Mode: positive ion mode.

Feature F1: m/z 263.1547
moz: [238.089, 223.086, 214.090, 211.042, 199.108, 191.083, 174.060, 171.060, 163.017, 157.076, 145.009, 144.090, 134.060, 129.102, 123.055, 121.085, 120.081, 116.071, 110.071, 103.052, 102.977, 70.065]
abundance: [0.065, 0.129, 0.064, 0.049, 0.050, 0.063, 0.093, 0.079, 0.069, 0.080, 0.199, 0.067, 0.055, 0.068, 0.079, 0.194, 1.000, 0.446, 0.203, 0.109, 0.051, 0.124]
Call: Fragments with one fitting formula: 116.071 C5H10NO2+, 70.065 C4H8N+. RT 136 s.

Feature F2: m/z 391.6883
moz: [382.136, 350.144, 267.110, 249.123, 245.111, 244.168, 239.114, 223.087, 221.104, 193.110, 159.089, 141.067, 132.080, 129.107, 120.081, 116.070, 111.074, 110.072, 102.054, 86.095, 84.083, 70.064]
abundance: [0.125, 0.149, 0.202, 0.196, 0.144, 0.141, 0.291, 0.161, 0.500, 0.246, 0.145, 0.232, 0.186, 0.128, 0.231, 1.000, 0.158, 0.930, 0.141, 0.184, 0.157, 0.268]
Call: Fragments with one fitting formula: 120.081 C8H10N+, 116.070 C5H10NO2+, 70.064 C4H8N+. Possible markers: 120.081 (phenylalanine immonium), 70.064 (proline immonium). RT 142 s.

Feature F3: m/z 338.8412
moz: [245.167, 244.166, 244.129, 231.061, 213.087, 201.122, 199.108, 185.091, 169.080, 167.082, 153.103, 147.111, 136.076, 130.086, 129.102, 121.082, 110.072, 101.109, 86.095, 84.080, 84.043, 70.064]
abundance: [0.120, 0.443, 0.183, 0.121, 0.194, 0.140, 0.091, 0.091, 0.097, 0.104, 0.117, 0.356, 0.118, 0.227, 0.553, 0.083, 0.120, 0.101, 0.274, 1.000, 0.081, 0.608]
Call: Fragments with one fitting formula: 86.095 C5H12N+, 84.080 C5H10N+, 70.064 C4H8N+. Possible markers: 86.095 (leucine or isoleucine immonium), 84.080 (lysine or pipecolate immonium), 70.064 (proline immonium). RT 139 s.

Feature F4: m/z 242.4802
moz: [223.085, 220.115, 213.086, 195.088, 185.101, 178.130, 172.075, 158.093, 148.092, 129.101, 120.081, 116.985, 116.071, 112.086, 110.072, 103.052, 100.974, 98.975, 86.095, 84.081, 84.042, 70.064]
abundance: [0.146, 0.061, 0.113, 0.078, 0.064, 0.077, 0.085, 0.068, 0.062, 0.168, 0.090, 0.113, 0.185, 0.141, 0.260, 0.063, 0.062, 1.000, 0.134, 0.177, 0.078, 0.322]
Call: Unknown. RT 130 s.

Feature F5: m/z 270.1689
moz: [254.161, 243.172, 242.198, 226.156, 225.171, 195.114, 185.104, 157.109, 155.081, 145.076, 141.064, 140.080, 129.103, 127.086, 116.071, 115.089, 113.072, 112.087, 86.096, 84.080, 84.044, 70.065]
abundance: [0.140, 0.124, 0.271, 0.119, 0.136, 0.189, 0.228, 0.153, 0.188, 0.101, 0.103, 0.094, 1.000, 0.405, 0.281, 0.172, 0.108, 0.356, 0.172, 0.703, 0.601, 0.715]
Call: Fragments with one fitting formula: 84.080 C5H10N+, 84.044 C4H6NO+, 70.065 C4H8N+. Possible markers: 84.080 (lysine or pipecolate immonium), 84.044 (glutamate or glutamine fragment), 70.065 (proline immonium). RT 143 s.

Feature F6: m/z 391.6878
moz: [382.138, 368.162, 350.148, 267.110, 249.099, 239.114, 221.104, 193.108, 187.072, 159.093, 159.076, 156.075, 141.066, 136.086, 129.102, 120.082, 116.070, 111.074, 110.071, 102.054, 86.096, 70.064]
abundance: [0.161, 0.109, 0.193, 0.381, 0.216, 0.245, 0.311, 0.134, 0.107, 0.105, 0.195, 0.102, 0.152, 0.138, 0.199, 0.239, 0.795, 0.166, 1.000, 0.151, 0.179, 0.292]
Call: Fragments with one fitting formula: 116.070 C5H10NO2+, 86.096 C5H12N+, 70.064 C4H8N+. Possible markers: 86.096 (leucine or isoleucine immonium), 70.064 (proline immonium). RT 143 s.

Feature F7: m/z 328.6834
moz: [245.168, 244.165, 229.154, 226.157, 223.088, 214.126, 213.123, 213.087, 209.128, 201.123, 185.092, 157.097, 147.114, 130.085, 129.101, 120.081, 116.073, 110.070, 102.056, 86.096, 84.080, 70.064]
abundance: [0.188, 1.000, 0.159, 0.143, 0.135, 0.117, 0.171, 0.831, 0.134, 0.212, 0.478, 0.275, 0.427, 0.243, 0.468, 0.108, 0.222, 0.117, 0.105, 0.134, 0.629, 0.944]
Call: Fragments with one fitting formula: 86.096 C5H12N+, 84.080 C5H10N+, 70.064 C4H8N+. Possible markers: 84.080 (lysine or pipecolate immonium), 70.064 (proline immonium). RT 130 s.

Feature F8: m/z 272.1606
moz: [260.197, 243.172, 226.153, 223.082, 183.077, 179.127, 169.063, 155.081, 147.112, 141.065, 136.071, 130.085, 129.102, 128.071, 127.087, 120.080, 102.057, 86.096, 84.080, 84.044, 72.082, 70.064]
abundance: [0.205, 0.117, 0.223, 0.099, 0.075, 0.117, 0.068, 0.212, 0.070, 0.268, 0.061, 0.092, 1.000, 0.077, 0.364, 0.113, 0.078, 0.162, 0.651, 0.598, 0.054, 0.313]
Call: Best ion formula, uncertain: C12H22N3O4+. RT 135 s.

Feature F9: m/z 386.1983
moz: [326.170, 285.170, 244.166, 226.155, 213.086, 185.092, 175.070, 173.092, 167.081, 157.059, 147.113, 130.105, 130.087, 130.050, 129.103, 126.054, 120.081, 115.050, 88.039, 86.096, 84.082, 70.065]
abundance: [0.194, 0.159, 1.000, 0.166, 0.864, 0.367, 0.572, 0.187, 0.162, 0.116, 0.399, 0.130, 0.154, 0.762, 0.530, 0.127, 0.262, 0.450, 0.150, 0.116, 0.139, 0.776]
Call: Fragments with one fitting formula: 130.050 C5H8NO3+, 129.103 C6H13N2O+, 70.065 C4H8N+. Possible markers: 70.065 (proline immonium). RT 141 s.

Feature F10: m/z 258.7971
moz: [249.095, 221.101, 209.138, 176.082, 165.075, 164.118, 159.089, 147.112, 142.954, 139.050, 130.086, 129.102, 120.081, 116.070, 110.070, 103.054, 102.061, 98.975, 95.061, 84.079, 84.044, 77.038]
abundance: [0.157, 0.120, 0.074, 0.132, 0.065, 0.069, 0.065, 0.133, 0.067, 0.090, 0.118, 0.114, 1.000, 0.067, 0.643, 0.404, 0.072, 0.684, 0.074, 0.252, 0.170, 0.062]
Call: No annotation. RT 133 s.

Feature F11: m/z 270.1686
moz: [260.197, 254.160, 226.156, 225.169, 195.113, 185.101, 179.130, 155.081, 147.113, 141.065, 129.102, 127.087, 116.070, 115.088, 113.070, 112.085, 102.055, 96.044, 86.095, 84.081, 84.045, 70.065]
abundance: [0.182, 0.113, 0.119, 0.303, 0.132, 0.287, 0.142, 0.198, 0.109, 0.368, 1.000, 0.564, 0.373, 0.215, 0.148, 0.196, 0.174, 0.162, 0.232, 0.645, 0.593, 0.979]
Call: Fragments with one fitting formula: 84.081 C5H10N+, 84.045 C4H6NO+, 70.065 C4H8N+. Possible markers: 84.081 (lysine or pipecolate immonium), 84.045 (glutamate or glutamine fragment), 70.065 (proline immonium). RT 142 s.

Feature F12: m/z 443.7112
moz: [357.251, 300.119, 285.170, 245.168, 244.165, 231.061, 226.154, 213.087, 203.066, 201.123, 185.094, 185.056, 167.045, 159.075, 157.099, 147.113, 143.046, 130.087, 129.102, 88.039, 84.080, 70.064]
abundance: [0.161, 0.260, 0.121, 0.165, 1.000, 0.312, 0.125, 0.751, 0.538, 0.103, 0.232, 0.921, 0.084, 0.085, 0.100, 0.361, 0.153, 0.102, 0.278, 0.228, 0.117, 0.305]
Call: Fragments with one fitting formula: 129.102 C6H13N2O+, 88.039 C3H6NO2+, 70.064 C4H8N+. Possible markers: 70.064 (proline immonium). RT 144 s.

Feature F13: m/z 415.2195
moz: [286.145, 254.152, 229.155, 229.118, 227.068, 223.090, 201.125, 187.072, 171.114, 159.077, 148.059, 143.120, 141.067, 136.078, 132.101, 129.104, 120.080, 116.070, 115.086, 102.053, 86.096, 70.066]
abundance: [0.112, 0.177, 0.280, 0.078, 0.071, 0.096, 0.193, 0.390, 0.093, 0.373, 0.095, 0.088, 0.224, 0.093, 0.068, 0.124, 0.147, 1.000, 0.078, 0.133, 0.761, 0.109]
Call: C18H31N4O7+; most likely C18H30N4O7 as [M+H]+. No structure assigned. A better scan would help confirm this. RT 144 s.

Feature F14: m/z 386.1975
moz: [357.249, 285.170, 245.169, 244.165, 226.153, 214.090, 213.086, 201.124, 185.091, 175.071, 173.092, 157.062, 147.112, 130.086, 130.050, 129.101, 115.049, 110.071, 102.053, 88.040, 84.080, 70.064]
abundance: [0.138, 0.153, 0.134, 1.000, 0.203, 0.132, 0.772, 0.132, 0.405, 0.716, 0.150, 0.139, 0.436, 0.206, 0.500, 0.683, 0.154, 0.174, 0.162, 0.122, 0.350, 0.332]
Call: Fragments with one fitting formula: 130.050 C5H8NO3+, 84.080 C5H10N+, 70.064 C4H8N+. Possible markers: 84.080 (lysine or pipecolate immonium), 70.064 (proline immonium). RT 140 s.

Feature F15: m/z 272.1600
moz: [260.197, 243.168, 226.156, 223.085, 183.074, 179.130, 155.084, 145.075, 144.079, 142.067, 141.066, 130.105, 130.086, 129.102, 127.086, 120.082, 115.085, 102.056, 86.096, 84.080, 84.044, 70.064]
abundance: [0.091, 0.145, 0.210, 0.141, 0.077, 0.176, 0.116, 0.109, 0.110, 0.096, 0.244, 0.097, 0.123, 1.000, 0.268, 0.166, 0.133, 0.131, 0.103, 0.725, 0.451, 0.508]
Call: Best ion formula, uncertain: C12H22N3O4+. RT 133 s.

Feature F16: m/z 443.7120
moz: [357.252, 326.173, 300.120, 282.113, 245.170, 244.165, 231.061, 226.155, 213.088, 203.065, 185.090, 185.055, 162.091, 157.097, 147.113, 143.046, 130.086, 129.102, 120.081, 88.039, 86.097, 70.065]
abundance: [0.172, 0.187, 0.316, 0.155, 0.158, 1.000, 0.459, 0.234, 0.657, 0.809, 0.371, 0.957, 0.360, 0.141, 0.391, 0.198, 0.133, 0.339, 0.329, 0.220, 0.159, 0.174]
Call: Fragments with one fitting formula: 120.081 C8H10N+, 88.039 C3H6NO2+, 70.065 C4H8N+. Possible markers: 120.081 (phenylalanine immonium), 70.065 (proline immonium). RT 143 s.

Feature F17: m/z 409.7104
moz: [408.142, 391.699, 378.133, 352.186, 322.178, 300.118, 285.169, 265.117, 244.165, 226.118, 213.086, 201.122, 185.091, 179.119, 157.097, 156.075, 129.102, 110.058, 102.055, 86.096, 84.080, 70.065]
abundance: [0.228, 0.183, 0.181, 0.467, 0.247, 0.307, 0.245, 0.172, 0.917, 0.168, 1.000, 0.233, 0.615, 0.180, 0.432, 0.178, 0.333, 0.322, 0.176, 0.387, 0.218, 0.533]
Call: Mass differences fit H2O to 391.699. Fragments with one fitting formula: 129.102 C6H13N2O+, 86.096 C5H12N+, 70.065 C4H8N+. Possible markers: 86.096 (leucine or isoleucine immonium), 70.065 (proline immonium). RT 135 s.

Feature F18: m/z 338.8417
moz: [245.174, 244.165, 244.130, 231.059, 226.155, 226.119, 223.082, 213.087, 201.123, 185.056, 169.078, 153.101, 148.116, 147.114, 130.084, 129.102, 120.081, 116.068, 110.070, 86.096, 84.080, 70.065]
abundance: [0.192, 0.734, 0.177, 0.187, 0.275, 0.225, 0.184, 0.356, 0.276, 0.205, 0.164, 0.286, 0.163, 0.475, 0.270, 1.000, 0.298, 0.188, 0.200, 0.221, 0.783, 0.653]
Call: Fragments with one fitting formula: 129.102 C6H13N2O+, 84.080 C5H10N+, 70.065 C4H8N+. Possible markers: 84.080 (lysine or pipecolate immonium), 70.065 (proline immonium). RT 141 s.

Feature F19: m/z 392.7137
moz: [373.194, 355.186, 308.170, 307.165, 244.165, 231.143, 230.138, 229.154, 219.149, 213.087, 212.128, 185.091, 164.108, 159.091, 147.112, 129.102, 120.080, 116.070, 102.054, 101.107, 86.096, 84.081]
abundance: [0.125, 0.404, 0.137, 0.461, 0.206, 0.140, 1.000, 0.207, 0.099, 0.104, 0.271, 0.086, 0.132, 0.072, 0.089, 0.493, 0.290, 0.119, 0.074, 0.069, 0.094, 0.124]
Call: Fragments with one fitting formula: 120.080 C8H10N+, 116.070 C5H10NO2+, 84.081 C5H10N+. Possible markers: 120.080 (phenylalanine immonium). RT 127 s.

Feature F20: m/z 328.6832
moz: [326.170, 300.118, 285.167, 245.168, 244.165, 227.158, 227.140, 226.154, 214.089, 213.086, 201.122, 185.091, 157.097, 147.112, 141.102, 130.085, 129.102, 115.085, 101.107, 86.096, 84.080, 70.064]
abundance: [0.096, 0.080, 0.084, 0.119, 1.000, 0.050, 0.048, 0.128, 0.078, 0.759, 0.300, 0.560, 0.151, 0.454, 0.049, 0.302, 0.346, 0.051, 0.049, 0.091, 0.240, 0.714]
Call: Fragments with one fitting formula: 86.096 C5H12N+, 84.080 C5H10N+, 70.064 C4H8N+. Possible markers: 84.080 (lysine or pipecolate immonium), 70.064 (proline immonium). RT 133 s.

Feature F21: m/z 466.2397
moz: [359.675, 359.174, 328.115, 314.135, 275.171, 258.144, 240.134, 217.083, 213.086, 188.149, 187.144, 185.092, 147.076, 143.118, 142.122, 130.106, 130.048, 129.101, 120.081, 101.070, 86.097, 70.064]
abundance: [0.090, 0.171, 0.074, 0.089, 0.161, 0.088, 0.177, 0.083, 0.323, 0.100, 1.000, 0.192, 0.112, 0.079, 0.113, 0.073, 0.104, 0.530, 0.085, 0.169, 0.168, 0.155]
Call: Fragments with one fitting formula: 101.070 C4H9N2O+, 86.097 C5H12N+, 70.064 C4H8N+. Possible markers: 86.097 (leucine or isoleucine immonium), 70.064 (proline immonium). RT 130 s.

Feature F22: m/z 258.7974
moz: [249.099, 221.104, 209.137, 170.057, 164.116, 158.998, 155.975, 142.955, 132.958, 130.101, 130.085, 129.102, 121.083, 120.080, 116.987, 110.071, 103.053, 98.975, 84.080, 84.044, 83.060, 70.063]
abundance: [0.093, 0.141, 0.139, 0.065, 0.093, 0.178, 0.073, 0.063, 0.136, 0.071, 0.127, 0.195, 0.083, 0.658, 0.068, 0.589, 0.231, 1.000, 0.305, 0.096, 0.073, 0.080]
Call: Unknown. RT 130 s.

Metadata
Species: Pseudomonas aeruginosa
Mass spectrometer: impact
Study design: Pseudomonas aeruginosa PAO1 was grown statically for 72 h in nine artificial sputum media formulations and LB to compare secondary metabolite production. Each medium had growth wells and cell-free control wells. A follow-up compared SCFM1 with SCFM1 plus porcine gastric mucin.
Sample metadata: strain: PAO1; time: 72 h; setting: static 24-well plate, 37 C; medium: ASMDM artificial sputum medium; porcine gastric mucin % w/v: 1
Title: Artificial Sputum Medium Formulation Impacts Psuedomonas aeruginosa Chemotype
